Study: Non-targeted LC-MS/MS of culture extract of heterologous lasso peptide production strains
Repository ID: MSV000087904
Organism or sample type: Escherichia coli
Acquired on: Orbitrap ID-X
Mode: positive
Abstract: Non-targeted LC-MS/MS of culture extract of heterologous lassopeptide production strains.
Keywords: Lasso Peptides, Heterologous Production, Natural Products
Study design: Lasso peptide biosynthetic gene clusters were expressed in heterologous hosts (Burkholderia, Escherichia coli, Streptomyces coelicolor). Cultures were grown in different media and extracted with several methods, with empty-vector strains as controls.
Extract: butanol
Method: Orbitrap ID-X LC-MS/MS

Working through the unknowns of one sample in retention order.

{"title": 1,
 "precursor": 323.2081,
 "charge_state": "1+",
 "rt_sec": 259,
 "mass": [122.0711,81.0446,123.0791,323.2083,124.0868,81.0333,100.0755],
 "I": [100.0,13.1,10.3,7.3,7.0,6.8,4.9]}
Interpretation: Ranked ion formulas (unconfirmed): C16H27N4O3+, score 0.58. Under C16H27N4O3+: peaks explained: 124.0868 C6H10N3+, 122.0711 C6H8N3+, 100.0755 C5H10NO+, 81.0446 C4H5N2+, 81.0333 C5H5O+.

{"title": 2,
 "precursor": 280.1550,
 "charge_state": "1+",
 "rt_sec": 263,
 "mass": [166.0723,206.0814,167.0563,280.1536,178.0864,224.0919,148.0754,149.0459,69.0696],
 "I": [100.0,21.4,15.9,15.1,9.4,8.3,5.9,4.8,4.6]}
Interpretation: Not annotated.

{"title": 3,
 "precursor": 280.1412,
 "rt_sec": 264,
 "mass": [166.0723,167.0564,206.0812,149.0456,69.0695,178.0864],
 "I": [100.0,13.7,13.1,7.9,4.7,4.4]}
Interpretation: Fragments with one fitting formula: 167.0564 C6H7N4O2+, 166.0723 C6H8N5O+, 149.0456 C6H5N4O+. Ranked ion formulas (unconfirmed): C12H18N5O3+, score 0.32.
